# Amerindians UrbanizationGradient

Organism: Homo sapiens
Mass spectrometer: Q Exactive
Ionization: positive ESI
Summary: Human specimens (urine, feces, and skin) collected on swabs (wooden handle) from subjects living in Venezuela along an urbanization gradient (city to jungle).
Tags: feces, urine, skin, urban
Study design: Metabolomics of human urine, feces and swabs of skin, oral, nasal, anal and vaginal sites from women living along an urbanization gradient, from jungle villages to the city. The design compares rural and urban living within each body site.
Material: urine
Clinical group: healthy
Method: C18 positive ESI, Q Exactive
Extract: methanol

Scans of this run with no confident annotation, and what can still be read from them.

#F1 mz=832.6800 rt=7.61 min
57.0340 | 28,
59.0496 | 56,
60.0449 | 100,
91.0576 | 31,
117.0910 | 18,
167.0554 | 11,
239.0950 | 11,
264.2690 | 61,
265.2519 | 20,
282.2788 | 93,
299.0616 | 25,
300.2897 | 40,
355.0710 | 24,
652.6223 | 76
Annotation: Fragments with one fitting formula: 60.0449 C2H6NO+, 59.0496 C3H7O+, 57.0340 C3H5O+.

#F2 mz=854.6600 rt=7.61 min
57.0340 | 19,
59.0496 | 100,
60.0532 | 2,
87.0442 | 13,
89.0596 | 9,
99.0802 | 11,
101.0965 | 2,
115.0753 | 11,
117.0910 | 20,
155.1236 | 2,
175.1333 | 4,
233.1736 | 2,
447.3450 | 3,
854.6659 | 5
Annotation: Fragments with one fitting formula: 89.0596 C4H9O2+, 87.0442 C4H7O2+, 59.0496 C3H7O+, 57.0340 C3H5O+.

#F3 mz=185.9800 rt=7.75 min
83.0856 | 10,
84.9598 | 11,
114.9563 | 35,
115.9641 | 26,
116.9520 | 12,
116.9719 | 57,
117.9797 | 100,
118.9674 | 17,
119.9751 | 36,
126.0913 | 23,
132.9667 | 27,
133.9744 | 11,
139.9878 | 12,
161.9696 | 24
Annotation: Reads as inorganic or metal-containing ion. (p = 0.80)

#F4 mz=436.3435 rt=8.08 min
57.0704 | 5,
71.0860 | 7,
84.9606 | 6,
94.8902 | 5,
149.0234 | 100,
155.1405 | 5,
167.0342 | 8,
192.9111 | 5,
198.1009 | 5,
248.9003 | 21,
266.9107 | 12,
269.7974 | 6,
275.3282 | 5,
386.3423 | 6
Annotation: [M+NH4]+ of C26H42O4; a weak lead is Diisononyl phthalate, CC(C)CCCCCCOC(=O)c1ccccc1C(=O)OCCCCCCC(C)C or something close to it. Class: Benzene and substituted derivatives. This scan alone may not settle the call. (p = 0.55).
Peak formulas, by exact mass: 167.0342 C8H7O4+; 149.0234 C8H5O3+; 71.0860 C5H11+; 57.0704 C4H9+
Possible structures for C26H42O4 [M+NH4]+ (probability): Diisononyl phthalate, CC(C)CCCCCCOC(=O)c1ccccc1C(=O)OCCCCCCC(C)C: 31%; Dinonyl phthalate, CCCCCCCCCOC(=O)c1ccccc1C(=O)OCCCCCCCCC: 6%; Octyl decyl phthalate, CCCCCCCCCCOC(=O)c1ccccc1C(=O)OCCCCCCCC: 4%; 2-octadecoxycarbonylbenzoic acid, CCCCCCCCCCCCCCCCCCOC(=O)c1ccccc1C(=O)O: 3%; not listed: 56%

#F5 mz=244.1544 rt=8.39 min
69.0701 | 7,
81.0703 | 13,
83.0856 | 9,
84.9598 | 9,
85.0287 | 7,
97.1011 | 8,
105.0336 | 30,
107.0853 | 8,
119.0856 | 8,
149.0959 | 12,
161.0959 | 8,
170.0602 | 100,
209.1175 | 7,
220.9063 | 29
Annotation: Best ion formula, uncertain: C12H22NO4+. Some main peaks are unassigned, so the spectrum may be mixed.
